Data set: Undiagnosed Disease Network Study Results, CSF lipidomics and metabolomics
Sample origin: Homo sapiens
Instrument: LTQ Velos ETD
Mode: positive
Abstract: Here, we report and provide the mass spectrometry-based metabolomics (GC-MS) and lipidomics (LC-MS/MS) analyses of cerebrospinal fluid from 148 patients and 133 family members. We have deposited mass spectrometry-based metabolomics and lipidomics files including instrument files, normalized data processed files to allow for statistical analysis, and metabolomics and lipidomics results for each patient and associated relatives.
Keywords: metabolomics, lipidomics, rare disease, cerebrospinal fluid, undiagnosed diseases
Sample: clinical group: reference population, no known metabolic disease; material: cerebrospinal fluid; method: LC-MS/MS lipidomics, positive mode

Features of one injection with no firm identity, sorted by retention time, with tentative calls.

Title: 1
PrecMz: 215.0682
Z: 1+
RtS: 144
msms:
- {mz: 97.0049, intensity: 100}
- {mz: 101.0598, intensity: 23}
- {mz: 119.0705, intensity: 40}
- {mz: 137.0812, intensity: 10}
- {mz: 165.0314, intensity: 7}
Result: Ion formula probably C6H16O6P+. Likely class: Organic phosphonic acids and derivatives.
Peak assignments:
  97.0049: CH6O3P+ (C5H10O3 lost)
  101.0598: C5H9O2+ (CH7O4P lost)
  119.0705: C5H11O3+ (CH5O3P lost)
  165.0314: C5H10O4P+ (CH6O2 lost)

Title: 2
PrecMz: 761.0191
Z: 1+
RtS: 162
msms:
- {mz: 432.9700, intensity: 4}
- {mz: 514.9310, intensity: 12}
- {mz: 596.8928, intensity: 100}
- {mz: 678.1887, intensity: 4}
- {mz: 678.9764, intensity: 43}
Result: Reads as salt cluster ion (C18H27O18Na10+). This scan alone may not settle the call.

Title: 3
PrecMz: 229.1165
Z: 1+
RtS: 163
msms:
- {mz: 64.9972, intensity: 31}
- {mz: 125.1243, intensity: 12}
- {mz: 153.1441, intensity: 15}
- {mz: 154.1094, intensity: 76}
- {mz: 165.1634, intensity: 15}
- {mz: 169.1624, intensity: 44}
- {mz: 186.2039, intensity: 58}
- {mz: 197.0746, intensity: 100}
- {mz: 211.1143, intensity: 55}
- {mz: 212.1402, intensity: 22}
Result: Fragments with one fitting formula: 154.1094 C6H12N5+.

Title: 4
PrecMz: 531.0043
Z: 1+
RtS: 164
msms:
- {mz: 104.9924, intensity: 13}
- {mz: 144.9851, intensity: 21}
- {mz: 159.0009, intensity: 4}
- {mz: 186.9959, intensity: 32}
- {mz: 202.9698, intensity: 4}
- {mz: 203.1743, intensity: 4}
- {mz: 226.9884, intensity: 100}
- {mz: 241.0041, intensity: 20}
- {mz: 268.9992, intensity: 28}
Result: Likely inorganic or metal-containing ion. This scan alone may not settle the call.

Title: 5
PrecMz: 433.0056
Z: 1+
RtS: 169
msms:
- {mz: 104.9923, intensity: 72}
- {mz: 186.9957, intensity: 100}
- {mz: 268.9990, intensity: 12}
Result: Reads as salt cluster ion (C10H15O10Na6+).

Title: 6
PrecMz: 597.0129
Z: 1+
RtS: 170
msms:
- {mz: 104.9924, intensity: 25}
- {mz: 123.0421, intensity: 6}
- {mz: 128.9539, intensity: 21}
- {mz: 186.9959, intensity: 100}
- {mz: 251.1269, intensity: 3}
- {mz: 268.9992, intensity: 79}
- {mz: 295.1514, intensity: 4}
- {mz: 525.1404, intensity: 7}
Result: Reads as salt cluster ion (C14H21O14Na8+).

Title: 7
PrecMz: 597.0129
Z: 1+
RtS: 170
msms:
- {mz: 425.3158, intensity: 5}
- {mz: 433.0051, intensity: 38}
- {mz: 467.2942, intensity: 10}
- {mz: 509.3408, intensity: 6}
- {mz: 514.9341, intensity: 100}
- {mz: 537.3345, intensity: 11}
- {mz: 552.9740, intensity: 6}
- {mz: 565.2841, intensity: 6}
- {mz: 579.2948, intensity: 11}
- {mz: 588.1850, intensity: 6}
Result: Reads as salt cluster ion (C14H21O14Na8+). This scan alone may not settle the call.

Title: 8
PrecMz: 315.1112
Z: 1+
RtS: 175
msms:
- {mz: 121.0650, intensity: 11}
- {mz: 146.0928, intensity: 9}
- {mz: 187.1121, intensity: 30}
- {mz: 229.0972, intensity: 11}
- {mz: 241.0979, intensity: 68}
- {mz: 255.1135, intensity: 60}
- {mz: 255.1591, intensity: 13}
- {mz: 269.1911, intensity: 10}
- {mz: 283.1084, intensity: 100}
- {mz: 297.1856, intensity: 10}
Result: Fragments with one fitting formula: 146.0928 C5H12N3O2+, 121.0650 C8H9O+.

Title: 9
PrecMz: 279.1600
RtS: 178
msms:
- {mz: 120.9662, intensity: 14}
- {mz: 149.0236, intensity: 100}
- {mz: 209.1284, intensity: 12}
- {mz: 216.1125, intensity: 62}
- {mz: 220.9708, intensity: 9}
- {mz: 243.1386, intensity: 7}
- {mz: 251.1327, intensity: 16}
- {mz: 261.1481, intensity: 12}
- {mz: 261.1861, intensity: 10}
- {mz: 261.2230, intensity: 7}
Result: Ion C16H23O4+, likely [M+H]+ of C16H22O4; structure open. This scan alone may not settle the call.
Possible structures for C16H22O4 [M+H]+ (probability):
  0.14 Dibutyl phthalate, CCCCOC(=O)c1ccccc1C(=O)OCCCC
  0.05 Octyl hydrogen phthalate, CCCCCCCCOC(=O)c1ccccc1C(=O)O
  0.03 Diisobutyl phthalate, CC(C)COC(=O)c1ccccc1C(=O)OCC(C)C
  0.78 other
Peak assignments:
  149.0236: C8H5O3+ (C8H18O lost)
  243.1386: C16H19O2+ (2 H2O lost)
  261.1481: C16H21O3+ (H2O lost)

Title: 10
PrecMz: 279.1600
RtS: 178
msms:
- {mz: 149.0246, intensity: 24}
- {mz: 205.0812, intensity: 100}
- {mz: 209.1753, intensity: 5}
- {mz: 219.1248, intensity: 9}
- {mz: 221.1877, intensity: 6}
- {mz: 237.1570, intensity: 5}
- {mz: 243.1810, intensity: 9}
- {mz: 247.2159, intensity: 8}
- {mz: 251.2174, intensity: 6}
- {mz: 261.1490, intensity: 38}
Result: The ion is C16H23O4+. This scan alone may not settle the call.

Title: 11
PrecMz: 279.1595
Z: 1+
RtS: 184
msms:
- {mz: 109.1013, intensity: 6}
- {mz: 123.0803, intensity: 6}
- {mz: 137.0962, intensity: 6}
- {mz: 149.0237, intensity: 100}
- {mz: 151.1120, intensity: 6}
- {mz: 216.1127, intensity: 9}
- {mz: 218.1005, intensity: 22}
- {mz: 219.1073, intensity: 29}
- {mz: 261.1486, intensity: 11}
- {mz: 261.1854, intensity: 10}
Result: Ion C16H23O4+, likely [M+H]+ of C16H22O4; structure open. Likely class: Benzene and substituted derivatives.
Possible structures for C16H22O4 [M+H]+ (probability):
  0.10 Dibutyl phthalate, CCCCOC(=O)c1ccccc1C(=O)OCCCC
  0.04 Diisobutyl phthalate, CC(C)COC(=O)c1ccccc1C(=O)OCC(C)C
  0.86 other
Peak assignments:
  109.1013: C8H13+ (C8H10O4 lost)
  123.0803: C8H11O+ (C8H12O3 lost)
  137.0962: C9H13O+ (C7H10O3 lost)
  149.0237: C8H5O3+ (C8H18O lost)
  151.1120: C10H15O+ (C6H8O3 lost)
  261.1486: C16H21O3+ (H2O lost)

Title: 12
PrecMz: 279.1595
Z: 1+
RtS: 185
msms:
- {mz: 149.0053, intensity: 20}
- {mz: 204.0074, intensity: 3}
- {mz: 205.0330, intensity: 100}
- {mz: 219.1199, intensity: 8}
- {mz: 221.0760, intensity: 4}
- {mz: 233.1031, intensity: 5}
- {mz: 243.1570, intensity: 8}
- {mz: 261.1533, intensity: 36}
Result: The ion is C16H23O4+. This scan alone may not settle the call. Much of the strong signal is not assigned to this ion.

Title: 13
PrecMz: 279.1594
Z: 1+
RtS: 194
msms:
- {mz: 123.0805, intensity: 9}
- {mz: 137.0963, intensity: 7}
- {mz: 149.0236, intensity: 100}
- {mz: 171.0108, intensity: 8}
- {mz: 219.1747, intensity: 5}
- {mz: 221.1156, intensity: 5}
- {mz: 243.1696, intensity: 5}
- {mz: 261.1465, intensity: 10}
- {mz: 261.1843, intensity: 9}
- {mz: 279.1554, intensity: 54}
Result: Ranked ion formulas (unconfirmed): C16H23O4+ (score 0.88, explains 56%). Top candidate: [M+H]+ of C16H22O4. If C16H23O4+: fragment formulas: 149.0236 C8H5O3+, 137.0963 C9H13O+, 123.0805 C8H11O+. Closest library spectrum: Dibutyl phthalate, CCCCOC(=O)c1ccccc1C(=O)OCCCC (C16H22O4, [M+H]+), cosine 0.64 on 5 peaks; too weak to name it.

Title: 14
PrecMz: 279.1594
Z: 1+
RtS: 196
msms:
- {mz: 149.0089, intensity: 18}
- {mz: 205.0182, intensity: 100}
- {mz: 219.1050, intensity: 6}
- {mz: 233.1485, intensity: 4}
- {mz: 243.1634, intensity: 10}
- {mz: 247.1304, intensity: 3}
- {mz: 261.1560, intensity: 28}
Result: The ion is C16H23O4+. This scan alone may not settle the call. Much of the strong signal is not assigned to this ion.

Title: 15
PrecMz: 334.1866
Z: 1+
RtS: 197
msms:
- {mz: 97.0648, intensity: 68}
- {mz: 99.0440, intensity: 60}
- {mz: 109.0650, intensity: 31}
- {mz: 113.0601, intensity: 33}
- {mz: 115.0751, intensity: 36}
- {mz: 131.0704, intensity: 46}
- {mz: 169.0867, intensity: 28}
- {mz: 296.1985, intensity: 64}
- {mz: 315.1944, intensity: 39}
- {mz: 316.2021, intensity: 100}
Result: Ion C15H28NO7+, likely [M+NH4]+ of C15H24O7; structure open. This scan alone may not settle the call.
Peak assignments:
  97.0648: C6H9O+
  99.0440: C5H7O2+
  109.0650: C7H9O+
  113.0601: C6H9O2+
  115.0751: C6H11O2+
  131.0704: C6H11O3+
  169.0867: C9H13O3+ (C6H15NO4 lost)
